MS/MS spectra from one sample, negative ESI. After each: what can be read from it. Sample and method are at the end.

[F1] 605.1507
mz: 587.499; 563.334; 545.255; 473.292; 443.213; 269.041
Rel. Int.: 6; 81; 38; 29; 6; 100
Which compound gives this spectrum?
The ion is C28H29O15-. A better scan would help confirm this. Some main peaks are unassigned, so the spectrum may be mixed. Observed at 5014 s. Energy setting: 35.

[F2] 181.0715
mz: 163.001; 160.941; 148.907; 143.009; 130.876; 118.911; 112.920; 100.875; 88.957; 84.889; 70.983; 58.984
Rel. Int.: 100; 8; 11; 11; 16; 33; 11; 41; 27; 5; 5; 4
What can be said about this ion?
Best ion formula, uncertain: C6H13O6-. Some main peaks are unassigned, so the spectrum may be mixed. The spectrum may be mixed. Observed at 5086 s. Energy setting: 35.

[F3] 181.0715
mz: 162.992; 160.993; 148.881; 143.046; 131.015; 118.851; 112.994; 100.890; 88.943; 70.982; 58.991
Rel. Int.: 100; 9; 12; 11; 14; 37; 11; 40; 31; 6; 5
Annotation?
Best ion formula, uncertain: C6H13O6-. Some main peaks are unassigned, so the spectrum may be mixed. Observed at 5031 s. Energy setting: 35.

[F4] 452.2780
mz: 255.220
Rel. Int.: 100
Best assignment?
Probably LPE 16:0, C21H44NO7P, as [M-H]-. A better scan would help confirm this. Observed at 5055 s. Energy setting: 35.

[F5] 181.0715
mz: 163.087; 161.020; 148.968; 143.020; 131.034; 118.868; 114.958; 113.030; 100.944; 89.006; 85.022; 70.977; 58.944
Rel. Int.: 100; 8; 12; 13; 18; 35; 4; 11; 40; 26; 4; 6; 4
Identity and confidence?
Best ion formula, uncertain: C6H13O6-. Some main peaks are unassigned, so the spectrum may be mixed. Observed at 5084 s. Energy setting: 35.

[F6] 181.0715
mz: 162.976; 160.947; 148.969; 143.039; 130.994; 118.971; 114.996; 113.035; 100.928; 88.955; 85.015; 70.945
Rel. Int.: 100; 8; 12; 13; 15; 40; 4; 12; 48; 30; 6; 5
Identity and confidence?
Best ion formula, uncertain: C6H13O6-. Some main peaks are unassigned, so the spectrum may be mixed. Observed at 5011 s. Energy setting: 35.

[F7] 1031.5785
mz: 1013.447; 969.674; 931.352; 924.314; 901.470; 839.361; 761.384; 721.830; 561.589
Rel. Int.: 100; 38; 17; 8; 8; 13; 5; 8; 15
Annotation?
Best ion formula, uncertain: C52H87O20-. Some main peaks are unassigned, so the spectrum may be mixed. Observed at 5016 s. Energy setting: 35.

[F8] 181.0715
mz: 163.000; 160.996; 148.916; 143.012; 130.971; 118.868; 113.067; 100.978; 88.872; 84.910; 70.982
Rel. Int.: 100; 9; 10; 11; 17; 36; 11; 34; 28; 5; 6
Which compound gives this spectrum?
Best ion formula, uncertain: C6H13O6-. A better scan would help confirm this. Some main peaks are unassigned, so the spectrum may be mixed. Observed at 5059 s. Energy setting: 35.

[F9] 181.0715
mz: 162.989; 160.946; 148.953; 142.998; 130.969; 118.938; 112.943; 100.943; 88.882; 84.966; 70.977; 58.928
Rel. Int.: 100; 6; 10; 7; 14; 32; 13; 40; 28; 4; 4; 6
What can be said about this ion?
Best ion formula, uncertain: C6H13O6-. Some main peaks are unassigned, so the spectrum may be mixed. The spectrum may be mixed. Observed at 5037 s. Energy setting: 35.

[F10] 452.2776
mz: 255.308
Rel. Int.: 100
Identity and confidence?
Best ion formula, uncertain: C21H43NO7P-. A better scan would help confirm this. Some main peaks are unassigned, so the spectrum may be mixed. Observed at 5052 s. Energy setting: 35.

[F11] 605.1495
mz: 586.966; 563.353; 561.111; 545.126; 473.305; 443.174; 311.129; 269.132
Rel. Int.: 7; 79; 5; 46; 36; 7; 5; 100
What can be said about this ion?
Best ion formula, uncertain: C28H29O15-. A better scan would help confirm this. Observed at 5009 s. Energy setting: 35.

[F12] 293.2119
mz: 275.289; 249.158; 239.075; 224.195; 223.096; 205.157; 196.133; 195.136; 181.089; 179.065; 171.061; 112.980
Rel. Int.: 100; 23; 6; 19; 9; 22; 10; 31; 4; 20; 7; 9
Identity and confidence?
Best ion formula, uncertain: C18H29O3-. A better scan would help confirm this. Some main peaks are unassigned, so the spectrum may be mixed. Observed at 5042 s. Energy setting: 35.

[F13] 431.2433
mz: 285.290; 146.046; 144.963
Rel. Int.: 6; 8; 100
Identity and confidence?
Best ion formula, uncertain: C25H35O6-. A better scan would help confirm this. Some main peaks are unassigned, so the spectrum may be mixed. Observed at 5010 s. Energy setting: 35.

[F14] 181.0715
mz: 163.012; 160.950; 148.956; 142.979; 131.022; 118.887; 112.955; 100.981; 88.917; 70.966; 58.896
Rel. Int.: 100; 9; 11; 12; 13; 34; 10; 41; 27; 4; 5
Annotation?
Best ion formula, uncertain: C6H13O6-. A better scan would help confirm this. Some main peaks are unassigned, so the spectrum may be mixed. Observed at 5061 s. Energy setting: 35.

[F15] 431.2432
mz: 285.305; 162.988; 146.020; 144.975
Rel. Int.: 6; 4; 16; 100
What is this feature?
Best ion formula, uncertain: C25H35O6-. A better scan would help confirm this. Some main peaks are unassigned, so the spectrum may be mixed. Observed at 5008 s. Energy setting: 35.

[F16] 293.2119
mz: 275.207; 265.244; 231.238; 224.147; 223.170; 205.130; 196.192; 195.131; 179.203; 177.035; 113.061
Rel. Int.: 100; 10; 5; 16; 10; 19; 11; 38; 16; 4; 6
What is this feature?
Peaks explained: 223.170 C14H23O2-, 113.061 C6H9O2-. Likely formula C18H30O3 ([M-H]-, ion C18H29O3-). Some main peaks are unassigned, so the spectrum may be mixed. Observed at 5039 s. Energy setting: 35.

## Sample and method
Listed for the study as a whole: Petroselinum crispum, blank sample
Instrument: LTQ-FT (Thermo Fisher Scientific)
Sample metadata: organism: Petroselinum crispum; cultivar: Paramount; tissue: shoot; treatment: cultivation shelf grown, 15N labeled
Study: LC-MS analysis of parsley
Accession: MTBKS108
